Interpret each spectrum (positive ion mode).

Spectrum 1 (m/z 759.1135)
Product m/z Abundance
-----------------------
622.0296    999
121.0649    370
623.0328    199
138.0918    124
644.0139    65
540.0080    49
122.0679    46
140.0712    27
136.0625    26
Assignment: Fragments with one fitting formula: 138.0918 C8H12NO+, 121.0649 C8H9O+. No formula scored well. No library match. It comes off at 0.4 min.

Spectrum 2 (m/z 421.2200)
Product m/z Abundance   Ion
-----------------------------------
421.2183    999         precursor
335.1846    144         C19H27O5+
143.0851    45          C11H11+
239.1793    39          C18H23+
383.2865    37
173.1259    34
229.0704    33          C10H13O6+
336.1899    31
143.0005    27
265.0729    27
Assignment: Best ion formula, uncertain: C21H34NaO7+. This scan alone may not settle the call. It comes off at 5.1 min.

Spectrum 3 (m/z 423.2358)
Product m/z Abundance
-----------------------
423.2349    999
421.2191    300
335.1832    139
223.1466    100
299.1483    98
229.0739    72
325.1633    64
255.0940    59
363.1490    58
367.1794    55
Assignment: Best ion formula, uncertain: C21H36NaO7+. It comes off at 5.0 min.

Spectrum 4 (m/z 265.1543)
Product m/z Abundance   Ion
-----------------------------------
120.0809    999         C8H10N+
103.0544    158         C8H7+
121.0840    130
107.0501    51
86.0979     49
104.0507    30
240.0118    27
146.0620    26
224.1003    20
Assignment: C14H21N2O3+; most likely C14H20N2O3 as [M+H]+. No structure assigned. This scan alone may not settle the call. It comes off at 3.1 min.
Structure candidates for C14H20N2O3 [M+H]+, most likely first: Phenylalanylvaline, CC(C)C(NC(=O)C(N)Cc1ccccc1)C(=O)O, p=16%; none of these, p=84%

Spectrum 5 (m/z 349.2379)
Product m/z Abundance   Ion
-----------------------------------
253.1960    999
271.2052    618         C19H27O+
149.1321    444         C11H17+
161.0967    328         C11H13O+
175.1118    298         C12H15O+
331.2269    262         C21H31O3+
159.1174    224         C12H15+
313.2162    218         C21H29O2+
295.2048    215         C21H27O+
105.0701    199         C8H9+
Assignment: C21H33O4+; most likely C21H32O4 as [M+H]+. No structure assigned. It comes off at 4.2 min.
Structure candidates for C21H32O4 [M+H]+, most likely first: CC(=O)C1(O)CCC2C3CCC4CC(O)CCC4(C)C3C(=O)CC21C, p=44%; Alfadolone, CC12CC(=O)C3C(CCC4CC(O)CCC43C)C1CCC2C(=O)CO, p=30%; CC(=O)C1(O)CCC2C3CC(=O)C4CC(O)CCC4(C)C3CCC21C, p=6%; none of these, p=20%

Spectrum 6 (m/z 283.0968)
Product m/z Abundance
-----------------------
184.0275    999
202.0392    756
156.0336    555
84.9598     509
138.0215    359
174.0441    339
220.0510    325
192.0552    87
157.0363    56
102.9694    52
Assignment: Probably not a sample metabolite as such: calcium adduct ion, CaC11H19N2O4+. It comes off at 1.3 min.

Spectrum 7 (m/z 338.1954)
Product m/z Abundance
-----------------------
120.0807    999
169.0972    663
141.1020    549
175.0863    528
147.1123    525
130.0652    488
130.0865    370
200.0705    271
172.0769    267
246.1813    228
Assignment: Fragments with one fitting formula: 147.1123 C6H15N2O2+, 141.1020 C7H13N2O+, 130.0865 C6H12NO2+, 130.0652 C9H8N+, 120.0807 C8H10N+. Commonly read as 130.0652 (indole methylene), 120.0807 (phenylalanine immonium), though other structures fit. No formula scored well. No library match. It comes off at 3.3 min.

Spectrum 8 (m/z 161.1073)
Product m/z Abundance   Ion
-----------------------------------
144.0805    999         C10H10N+
143.0728    431         C10H9N+•
117.0683    214
115.0538    202         C9H7+
145.0840    106
127.0536    60
91.0544     59          C7H7+
155.0605    50
103.0543    50          C8H7+
116.0591    42
Assignment: Likely Tryptamine, NCCc1c[nH]c2ccccc12 (C10H12N2, [M+H]+). Likely class: Indoles and derivatives. It comes off at 2.9 min.
Structure candidates for C10H12N2 [M+H]+, most likely first: Tryptamine, NCCc1c[nH]c2ccccc12, p=83%; none of these, p=17%

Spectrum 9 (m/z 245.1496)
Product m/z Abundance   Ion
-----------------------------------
245.1492    999         precursor
114.0544    220         C5H8NO2+
140.0698    181         C7H10NO2+
70.0652     178         C4H8N+
100.0758    142         C5H10NO+
158.0799    79
84.0807     72          C5H10N+
116.0711    52          C5H10NO2+
112.1119    40          C7H14N+
154.0858    36          C8H12NO2+
Assignment: C11H21N2O4+; most likely C11H21N2O4 as [M]+. No structure assigned. Likely class: Carboxylic acids and derivatives. It comes off at 0.3 min.
Structure candidates for C11H21N2O4 [M]+, most likely first: C[N+](C)(C)C(CO)C(=O)N1CCCC1C(=O)O (in silico), p=18%; none of these, p=82%

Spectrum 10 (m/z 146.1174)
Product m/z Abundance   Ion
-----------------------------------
87.0439     999         C4H7O2+
146.1175    518         precursor
144.1022    298
84.0808     284         C5H10N+
84.0450     82          C4H6NO+
84.9593     73
88.0478     40
117.0393    28
86.9926     27
Assignment: Tentatively Acetylcholine, CC(=O)OCC[N+](C)(C)C (C7H16NO2, [M]+). It comes off at 0.3 min.
Structure candidates for C7H16NO2 [M]+, most likely first: Acetylcholine, CC(=O)OCC[N+](C)(C)C, p=57%; Deoxycarnitine, C[N+](C)(C)CCCC(=O)O, p=9%; none of these, p=34%

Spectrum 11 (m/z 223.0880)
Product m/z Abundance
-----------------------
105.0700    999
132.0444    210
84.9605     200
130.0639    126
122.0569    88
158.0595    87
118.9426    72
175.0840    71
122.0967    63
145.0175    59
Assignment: Fragments with one fitting formula: 105.0700 C8H9+. Candidate ion formulas, none certain: C11H12FN2O2+ (49% of fragment height). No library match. It comes off at 1.7 min.

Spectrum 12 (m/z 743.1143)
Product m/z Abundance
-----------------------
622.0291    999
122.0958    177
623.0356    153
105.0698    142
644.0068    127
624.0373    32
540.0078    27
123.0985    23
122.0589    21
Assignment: Fragments with one fitting formula: 122.0958 C8H12N+, 105.0698 C8H9+. No formula scored well. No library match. It comes off at 1.6 min.

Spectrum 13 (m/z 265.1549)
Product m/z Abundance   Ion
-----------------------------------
120.0806    999         C8H10N+ phenylalanine immonium
72.0808     161         C4H10N+ (*CCCCN)
103.0539    159         C8H7+
116.0710    155         C5H10NO2+
121.0847    102
70.0640     41
110.0699    35
129.0685    29
248.1281    28
202.1216    28
Assignment: Likely 2-(5-aminopentanoylamino)-3-phenylpropanoic acid, NCCCCC(=O)NC(Cc1ccccc1)C(=O)O (C14H20N2O3, [M+H]+). Likely class: Carboxylic acids and derivatives. It comes off at 3.2 min.
Structure candidates for C14H20N2O3 [M+H]+, most likely first: 2-(5-aminopentanoylamino)-3-phenylpropanoic acid, NCCCCC(=O)NC(Cc1ccccc1)C(=O)O, p=71%; none of these, p=29%

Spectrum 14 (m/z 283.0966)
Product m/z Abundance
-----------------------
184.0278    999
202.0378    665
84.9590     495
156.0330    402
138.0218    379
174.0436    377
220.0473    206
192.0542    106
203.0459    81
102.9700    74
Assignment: Probably not a sample metabolite as such: calcium adduct ion, CaC11H19N2O4+. It comes off at 1.2 min.

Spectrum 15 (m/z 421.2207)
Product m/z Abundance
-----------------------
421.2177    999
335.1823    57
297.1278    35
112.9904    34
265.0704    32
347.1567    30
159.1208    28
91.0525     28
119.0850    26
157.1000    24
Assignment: Best ion formula, uncertain: C21H34NaO7+. This scan alone may not settle the call. It comes off at 5.2 min.

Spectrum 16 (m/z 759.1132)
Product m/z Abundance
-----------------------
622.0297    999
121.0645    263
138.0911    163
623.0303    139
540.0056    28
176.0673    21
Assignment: Fragments with one fitting formula: 138.0911 C8H12NO+, 121.0645 C8H9O+. No formula scored well. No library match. It comes off at 0.5 min.

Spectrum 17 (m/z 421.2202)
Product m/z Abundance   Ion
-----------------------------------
421.2193    999         precursor
335.1829    172         C17H28NaO5+
145.1012    78          C11H13+
161.1335    43
297.1320    42          C15H21O6+
133.1003    40          C10H13+
147.1210    33
159.1185    32
223.1441    25
81.0684     23
Assignment: Best ion formula, uncertain: C21H34NaO7+. It comes off at 5.2 min.

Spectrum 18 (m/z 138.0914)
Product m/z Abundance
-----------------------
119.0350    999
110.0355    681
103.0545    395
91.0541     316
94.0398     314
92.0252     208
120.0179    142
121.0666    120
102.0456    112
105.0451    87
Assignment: The ion is C8H12NO+. It comes off at 0.5 min.

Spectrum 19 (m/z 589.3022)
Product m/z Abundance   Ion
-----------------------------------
464.2177    999         C26H30N3O5+
465.2232    779
421.2362    287         C27H33O4+
466.2282    281
348.2079    248
589.3032    220         precursor
406.2112    210         C24H28N3O3+
346.1925    155
392.1965    141         C23H26N3O3+
333.1842    122         C23H25O2+
Assignment: C33H41N4O6+; most likely C33H40N4O6 as [M+H]+. No structure assigned. Likely class: Tetrapyrroles and derivatives. It comes off at 5.0 min.
Structure candidates for C33H40N4O6 [M+H]+, most likely first: CC=C1C(=CC2=NC(=Cc3[nH]c(CC4NC(=O)C(CC)=C4C)c(C)c3CCC(=O)O)C(CCC(=O)O)=C2C)NC(=O)C1C (in silico), p=13%; none of these, p=87%

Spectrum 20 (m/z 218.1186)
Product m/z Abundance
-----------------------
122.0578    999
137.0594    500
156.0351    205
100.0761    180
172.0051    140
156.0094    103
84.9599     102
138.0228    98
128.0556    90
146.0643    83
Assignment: Fragments with one fitting formula: 100.0761 C5H10NO+. No formula scored well. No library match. It comes off at 1.3 min.

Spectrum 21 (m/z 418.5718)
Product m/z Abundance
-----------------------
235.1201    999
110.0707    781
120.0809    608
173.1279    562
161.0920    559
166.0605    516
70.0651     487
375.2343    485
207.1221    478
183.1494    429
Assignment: Fragments with one fitting formula: 161.0920 C6H13N2O3+, 120.0809 C8H10N+, 110.0707 C5H8N3+, 70.0651 C4H8N+. Commonly read as 120.0809 (phenylalanine immonium), 110.0707 (histidine immonium), 70.0651 (proline immonium), though other structures fit. No formula scored well. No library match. It comes off at 3.9 min.

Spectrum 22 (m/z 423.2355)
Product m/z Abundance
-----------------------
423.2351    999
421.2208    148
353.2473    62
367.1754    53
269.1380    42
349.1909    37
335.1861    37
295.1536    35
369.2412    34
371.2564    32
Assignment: Best ion formula, uncertain: C21H36NaO7+. This spectrum alone may not be enough to confirm it. It comes off at 4.9 min.

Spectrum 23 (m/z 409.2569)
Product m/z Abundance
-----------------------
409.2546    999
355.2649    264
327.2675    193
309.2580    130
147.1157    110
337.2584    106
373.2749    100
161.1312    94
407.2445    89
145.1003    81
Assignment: No formula scored well. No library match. It comes off at 5.8 min.

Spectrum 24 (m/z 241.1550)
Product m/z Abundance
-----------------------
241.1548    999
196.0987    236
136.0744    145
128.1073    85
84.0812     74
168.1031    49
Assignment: Best ion formula, uncertain: C12H21N2O3+. It comes off at 0.7 min.

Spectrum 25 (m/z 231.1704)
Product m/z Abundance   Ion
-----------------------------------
86.0965     999         C5H12N+
84.9606     231
69.0712     135
158.9266    72
87.0982     63
115.9988    50
Assignment: Best ion formula, uncertain: C11H23N2O3+. It comes off at 2.7 min.
Structure candidates for C11H22N2O3 [M+H]+, most likely first: Leucylvaline, CC(C)CC(N)C(=O)NC(C(=O)O)C(C)C, p=9%; H-Ile-Val-OH, CCC(C)C(N)C(=O)NC(C(=O)O)C(C)C, p=9%; none of these, p=82%

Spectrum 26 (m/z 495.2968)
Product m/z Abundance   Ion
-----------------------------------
495.2964    999         precursor
466.2700    285         C27H36N3O4+
155.1174    144         C8H15N2O+
478.2701    139         C28H36N3O4+
452.2551    123         C26H34N3O4+
421.2122    120         C25H29N2O4+
225.0923    96
112.1118    91          C7H14N+
467.2730    84
350.1741    68          C22H24NO3+
Assignment: C28H39N4O4+; most likely C28H38N4O4 as [M+H]+. No structure assigned. Likely class: Macrolactams. It comes off at 3.4 min.
Structure candidates for C28H38N4O4 [M+H]+, most likely first: O=C1CC2NCCCNCCCCN(CCCN1)C(=O)CCc1ccc(O)c(c1)Oc1ccc2cc1 (in silico), p=17%; none of these, p=83%

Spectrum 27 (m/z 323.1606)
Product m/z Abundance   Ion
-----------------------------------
164.0705    999         C9H10NO2+
136.0752    337         C8H10NO+
124.0748    227         C7H10NO+
182.0826    131
165.0753    115
96.0805     43          C6H10N+
151.1089    42
186.9095    33
Assignment: Best ion formula, uncertain: C16H23N2O5+. It comes off at 3.7 min.

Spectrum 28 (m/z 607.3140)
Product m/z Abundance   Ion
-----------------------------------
180.1021    999         C10H14NO2+
303.1703    314         C17H23N2O3+
301.1565    217         C20H19N3+•
305.1496    188         C16H21N2O4+
287.1382    188         C16H19N2O3+
181.1047    147
166.0858    120         C9H12NO2+
346.1489    117         C13H22N4O7+•
303.1293    107         C11H19N4O6+
359.1591    106         C19H23N2O5+
Assignment: Best ion formula, uncertain: C33H43N4O7+. Likely class: Tetrapyrroles and derivatives. It comes off at 5.2 min.

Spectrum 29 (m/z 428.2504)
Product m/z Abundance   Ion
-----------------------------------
129.1024    999         C6H13N2O+
157.0980    699         C7H13N2O2+
214.1177    506         C9H16N3O3+
116.0698    153         C5H10NO2+
285.1913    153         C13H25N4O3+
72.0811     131         C4H10N+
70.0647     113         C4H8N+
120.0789    111
183.1496    104         C10H19N2O+
158.0972    98          C11H12N+
Assignment: [M+H]+ of C19H33N5O6; a weak lead is CC(C)C(NC(=O)CN)C(=O)NCC(=O)NC(C(=O)N1CCCC1C(=O)O)C(C)C or something close to it. Likely class: Polypeptides. It comes off at 3.3 min.
Structure candidates for C19H33N5O6 [M+H]+, most likely first: CC(C)C(NC(=O)CN)C(=O)NCC(=O)NC(C(=O)N1CCCC1C(=O)O)C(C)C, p=60%; none of these, p=40%

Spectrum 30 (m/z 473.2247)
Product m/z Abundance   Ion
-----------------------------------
223.0713    999         C10H11N2O4+
195.0769    669         C9H11N2O3+
116.0706    166         C5H10NO2+
224.0748    135
196.0792    102
322.1385    87          C15H20N3O5+
294.1442    60          C14H20N3O4+
122.0598    29
213.0861    28
187.1082    24
Assignment: Best ion formula, uncertain: C20H33N4O9+. This ion alone may not settle the call. It comes off at 3.0 min.

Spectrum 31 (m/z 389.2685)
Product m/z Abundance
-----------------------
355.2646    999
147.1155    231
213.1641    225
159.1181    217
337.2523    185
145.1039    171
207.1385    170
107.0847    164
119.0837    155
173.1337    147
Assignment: The ion is C24H37O4+. This scan alone may not settle the call. It comes off at 4.9 min.

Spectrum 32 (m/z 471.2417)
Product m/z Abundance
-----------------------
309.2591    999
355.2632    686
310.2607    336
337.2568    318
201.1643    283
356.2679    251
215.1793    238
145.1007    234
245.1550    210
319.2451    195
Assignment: C24H39O7S+; most likely C24H38O7S as [M+H]+. No structure assigned. It comes off at 5.3 min.

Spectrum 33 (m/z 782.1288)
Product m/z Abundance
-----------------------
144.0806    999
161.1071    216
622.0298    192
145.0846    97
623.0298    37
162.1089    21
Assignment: Fragments with one fitting formula: 161.1071 C10H13N2+, 144.0806 C10H10N+. No formula scored well. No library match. It comes off at 2.9 min.

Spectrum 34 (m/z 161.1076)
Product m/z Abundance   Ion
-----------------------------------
144.0804    999         C10H10N+
143.0727    393         C10H9N+•
117.0678    218
115.0543    201         C9H7+
145.0843    94
155.0599    67
127.0542    64
103.0544    55          C8H7+
91.0542     38
128.0522    38
Assignment: Likely Tryptamine, NCCc1c[nH]c2ccccc12 (C10H12N2, [M+H]+). Likely class: Indoles and derivatives. It comes off at 2.9 min.
Structure candidates for C10H12N2 [M+H]+, most likely first: Tryptamine, NCCc1c[nH]c2ccccc12, p=83%; none of these, p=17%

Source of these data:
Organism or sample type: Acinonyx jubatus
Mass spectrometer: maXis
Sample: method: C18 positive ESI maXis; material: feces; health: healthy; time: Pre-transition; treatment: diet change to new meat diet
Data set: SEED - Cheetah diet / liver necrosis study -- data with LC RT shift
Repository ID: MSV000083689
